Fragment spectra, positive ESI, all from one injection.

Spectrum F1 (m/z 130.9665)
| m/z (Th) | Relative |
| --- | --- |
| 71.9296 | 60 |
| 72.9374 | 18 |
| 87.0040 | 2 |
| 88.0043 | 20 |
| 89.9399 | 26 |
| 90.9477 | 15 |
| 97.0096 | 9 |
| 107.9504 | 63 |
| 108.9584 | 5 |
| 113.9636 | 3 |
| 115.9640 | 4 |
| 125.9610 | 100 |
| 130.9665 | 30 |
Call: Reads as inorganic or metal-containing ion. Observed at 6.8 min.

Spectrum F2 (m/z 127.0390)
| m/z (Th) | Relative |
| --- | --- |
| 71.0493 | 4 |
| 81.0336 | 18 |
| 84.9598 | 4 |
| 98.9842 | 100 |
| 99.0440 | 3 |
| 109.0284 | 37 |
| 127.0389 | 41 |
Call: The ion is C6H7O3+. Some main peaks are unassigned, so the spectrum may be mixed. Observed at 6.7 min.

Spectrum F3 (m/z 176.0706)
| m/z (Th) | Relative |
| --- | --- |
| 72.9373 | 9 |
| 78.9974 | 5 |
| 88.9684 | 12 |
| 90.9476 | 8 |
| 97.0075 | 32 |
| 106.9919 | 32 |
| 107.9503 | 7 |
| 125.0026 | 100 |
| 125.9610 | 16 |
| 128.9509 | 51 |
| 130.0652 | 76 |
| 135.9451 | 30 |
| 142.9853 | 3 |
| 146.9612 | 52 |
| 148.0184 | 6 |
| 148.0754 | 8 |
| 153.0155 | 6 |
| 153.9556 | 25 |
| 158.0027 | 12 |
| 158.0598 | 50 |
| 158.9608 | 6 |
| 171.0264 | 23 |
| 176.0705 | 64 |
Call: The ion is C10H10NO2+. Some main peaks are unassigned, so the spectrum may be mixed. Observed at 6.9 min.

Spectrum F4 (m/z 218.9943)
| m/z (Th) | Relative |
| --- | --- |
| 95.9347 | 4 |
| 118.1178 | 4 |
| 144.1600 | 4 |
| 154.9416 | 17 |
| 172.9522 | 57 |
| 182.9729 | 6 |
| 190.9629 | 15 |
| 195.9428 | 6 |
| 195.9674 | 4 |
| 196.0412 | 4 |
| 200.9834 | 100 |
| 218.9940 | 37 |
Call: Reads as inorganic or metal-containing ion. Observed at 6.4 min.

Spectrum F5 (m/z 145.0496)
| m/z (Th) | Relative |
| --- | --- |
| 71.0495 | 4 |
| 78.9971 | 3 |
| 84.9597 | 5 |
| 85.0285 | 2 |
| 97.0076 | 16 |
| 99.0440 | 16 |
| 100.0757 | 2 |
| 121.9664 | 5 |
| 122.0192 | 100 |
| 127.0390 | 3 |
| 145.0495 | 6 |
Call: The ion is C6H9O4+. Some main peaks are unassigned, so the spectrum may be mixed. Observed at 6.8 min.

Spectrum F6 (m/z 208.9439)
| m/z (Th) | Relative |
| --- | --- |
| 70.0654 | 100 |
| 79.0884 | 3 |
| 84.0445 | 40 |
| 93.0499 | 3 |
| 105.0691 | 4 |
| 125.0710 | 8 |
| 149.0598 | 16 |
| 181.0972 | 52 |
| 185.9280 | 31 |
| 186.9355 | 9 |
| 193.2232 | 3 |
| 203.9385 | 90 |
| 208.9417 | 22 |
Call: Reads as iron adduct ion (FeC3H7NO4S+). Observed at 6.9 min.

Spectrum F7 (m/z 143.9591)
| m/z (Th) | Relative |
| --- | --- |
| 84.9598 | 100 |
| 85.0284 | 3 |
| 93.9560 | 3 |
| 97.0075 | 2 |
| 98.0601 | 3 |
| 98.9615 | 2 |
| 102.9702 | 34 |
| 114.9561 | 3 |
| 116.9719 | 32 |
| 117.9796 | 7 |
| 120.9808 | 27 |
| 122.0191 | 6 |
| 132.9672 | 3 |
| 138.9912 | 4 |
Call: Reads as inorganic or metal-containing ion. Observed at 6.6 min.

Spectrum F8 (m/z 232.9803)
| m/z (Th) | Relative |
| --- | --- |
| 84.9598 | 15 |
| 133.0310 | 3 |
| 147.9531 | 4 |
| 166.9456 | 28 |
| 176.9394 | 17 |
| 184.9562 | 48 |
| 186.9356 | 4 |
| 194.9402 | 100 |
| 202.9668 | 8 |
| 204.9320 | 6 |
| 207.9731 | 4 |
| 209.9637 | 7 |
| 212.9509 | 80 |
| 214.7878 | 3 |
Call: Reads as inorganic or metal-containing ion. Observed at 6.9 min.

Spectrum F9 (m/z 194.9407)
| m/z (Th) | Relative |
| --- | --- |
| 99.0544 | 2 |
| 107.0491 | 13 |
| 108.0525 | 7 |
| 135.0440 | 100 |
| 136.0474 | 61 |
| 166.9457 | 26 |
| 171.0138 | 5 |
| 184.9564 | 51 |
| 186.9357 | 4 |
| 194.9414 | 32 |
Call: Neutral losses: CO to 166.9457. No confident formula. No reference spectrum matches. Observed at 6.9 min.

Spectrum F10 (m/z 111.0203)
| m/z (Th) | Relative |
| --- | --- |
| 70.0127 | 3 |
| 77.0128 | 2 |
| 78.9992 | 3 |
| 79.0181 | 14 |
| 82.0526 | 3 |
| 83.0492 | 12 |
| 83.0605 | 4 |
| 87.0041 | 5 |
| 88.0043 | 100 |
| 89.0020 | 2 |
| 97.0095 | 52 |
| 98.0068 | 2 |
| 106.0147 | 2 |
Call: No confident formula. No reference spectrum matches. Observed at 6.4 min.

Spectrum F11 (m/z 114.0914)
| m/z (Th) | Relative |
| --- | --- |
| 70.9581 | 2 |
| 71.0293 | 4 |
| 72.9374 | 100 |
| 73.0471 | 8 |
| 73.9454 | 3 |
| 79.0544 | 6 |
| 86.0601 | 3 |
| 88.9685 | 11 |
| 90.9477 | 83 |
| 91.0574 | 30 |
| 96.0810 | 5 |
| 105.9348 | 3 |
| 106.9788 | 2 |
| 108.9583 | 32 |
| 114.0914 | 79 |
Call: Best ion formula, uncertain: C6H12NO+. Some main peaks are unassigned, so the spectrum may be mixed. Observed at 6.8 min.

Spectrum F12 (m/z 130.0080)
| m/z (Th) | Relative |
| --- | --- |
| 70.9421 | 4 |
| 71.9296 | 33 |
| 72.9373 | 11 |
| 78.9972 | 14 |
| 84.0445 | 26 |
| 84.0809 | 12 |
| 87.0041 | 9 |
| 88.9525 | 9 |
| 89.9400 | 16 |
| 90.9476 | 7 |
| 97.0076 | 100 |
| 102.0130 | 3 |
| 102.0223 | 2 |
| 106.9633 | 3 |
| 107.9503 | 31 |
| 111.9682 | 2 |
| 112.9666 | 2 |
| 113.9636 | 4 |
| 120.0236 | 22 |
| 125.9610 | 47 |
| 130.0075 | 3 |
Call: No confident formula. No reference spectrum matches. Observed at 6.8 min.

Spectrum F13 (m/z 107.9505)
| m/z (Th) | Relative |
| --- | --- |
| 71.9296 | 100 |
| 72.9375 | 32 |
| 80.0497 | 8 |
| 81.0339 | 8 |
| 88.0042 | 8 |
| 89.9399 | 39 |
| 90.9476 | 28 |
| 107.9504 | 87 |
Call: Reads as inorganic or metal-containing ion. Observed at 6.8 min.

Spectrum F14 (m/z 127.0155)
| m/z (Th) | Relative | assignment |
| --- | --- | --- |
| 71.0494 | 4 |  |
| 81.0336 | 24 |  |
| 84.9599 | 5 |  |
| 85.9631 | 2 |  |
| 98.9841 | 100 | H4O4P+ loss of C2H4 |
| 99.0440 | 3 |  |
| 109.0284 | 42 |  |
| 116.9947 | 3 |  |
Call: [M+H]+ of C2H7O4P, probably Ethyl dihydrogen phosphate, CCOP(=O)(O)O. Likely class: Organic phosphoric acids and derivatives. Observed at 6.7 min.
Ranked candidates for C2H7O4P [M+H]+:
Ethyl dihydrogen phosphate, CCOP(=O)(O)O: 0.79
something else: 0.21

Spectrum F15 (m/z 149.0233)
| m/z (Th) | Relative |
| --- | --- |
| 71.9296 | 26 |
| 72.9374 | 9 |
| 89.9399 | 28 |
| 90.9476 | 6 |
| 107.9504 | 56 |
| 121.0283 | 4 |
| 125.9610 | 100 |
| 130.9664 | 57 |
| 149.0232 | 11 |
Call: Reads as inorganic or metal-containing ion. Observed at 6.8 min.

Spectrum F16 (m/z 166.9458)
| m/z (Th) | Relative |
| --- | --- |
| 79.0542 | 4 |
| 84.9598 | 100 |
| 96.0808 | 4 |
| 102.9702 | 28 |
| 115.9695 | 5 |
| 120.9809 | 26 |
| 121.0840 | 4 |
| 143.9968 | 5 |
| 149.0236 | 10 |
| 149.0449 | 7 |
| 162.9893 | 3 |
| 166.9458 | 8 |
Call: Reads as inorganic or metal-containing ion. Observed at 6.9 min.

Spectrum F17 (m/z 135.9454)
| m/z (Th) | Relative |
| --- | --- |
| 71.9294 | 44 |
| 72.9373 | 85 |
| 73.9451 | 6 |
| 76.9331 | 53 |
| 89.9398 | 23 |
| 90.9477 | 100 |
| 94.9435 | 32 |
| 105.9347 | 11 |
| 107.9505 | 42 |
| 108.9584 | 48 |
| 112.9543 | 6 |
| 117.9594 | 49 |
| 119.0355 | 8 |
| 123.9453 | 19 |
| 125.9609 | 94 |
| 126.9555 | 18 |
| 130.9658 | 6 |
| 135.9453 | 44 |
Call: Reads as inorganic or metal-containing ion. Observed at 6.9 min.

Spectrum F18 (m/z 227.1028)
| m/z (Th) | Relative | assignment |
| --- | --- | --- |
| 70.0655 | 92 | C4H8N+ |
| 77.9205 | 4 |  |
| 84.0445 | 32 | C4H6NO+ |
| 98.1352 | 4 |  |
| 122.8753 | 4 |  |
| 143.8797 | 4 |  |
| 147.1227 | 4 |  |
| 181.0971 | 61 | C9H13N2O2+ loss of CH2O2 |
| 185.9277 | 42 |  |
| 186.9362 | 5 |  |
| 203.9384 | 100 |  |
| 208.9432 | 55 |  |
| 209.0920 | 83 | C10H13N2O3+ loss of H2O |
| 221.9074 | 4 |  |
Call: C10H15N2O4+; most likely C10H14N2O4 as [M+H]+. No structure assigned. Observed at 6.8 min.
Ranked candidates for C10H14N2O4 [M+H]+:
Cyclo(Pro-Glu), O=C(O)CCC1NC(=O)C2CCCN2C1=O: 0.10
PyroGlu-Pro, O=C1CCC(C(=O)N2CCCC2C(=O)O)N1: 0.04
something else: 0.86

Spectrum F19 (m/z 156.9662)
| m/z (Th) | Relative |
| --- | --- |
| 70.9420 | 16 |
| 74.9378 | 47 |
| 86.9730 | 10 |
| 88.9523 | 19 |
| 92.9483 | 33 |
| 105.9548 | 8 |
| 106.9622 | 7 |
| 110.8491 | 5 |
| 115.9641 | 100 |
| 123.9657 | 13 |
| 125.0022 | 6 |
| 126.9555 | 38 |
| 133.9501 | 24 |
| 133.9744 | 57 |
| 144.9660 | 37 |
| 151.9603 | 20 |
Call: Reads as inorganic or metal-containing ion. Observed at 6.7 min.

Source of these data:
Organisms in the study include: Penicillium, Ampelomyces
MS platform: Q Exactive
Method: Q Exactive, Scherzo column
Time: 1 week
Material: fungal mycelium culture extract
Study: Fungal symbiont annotation validation
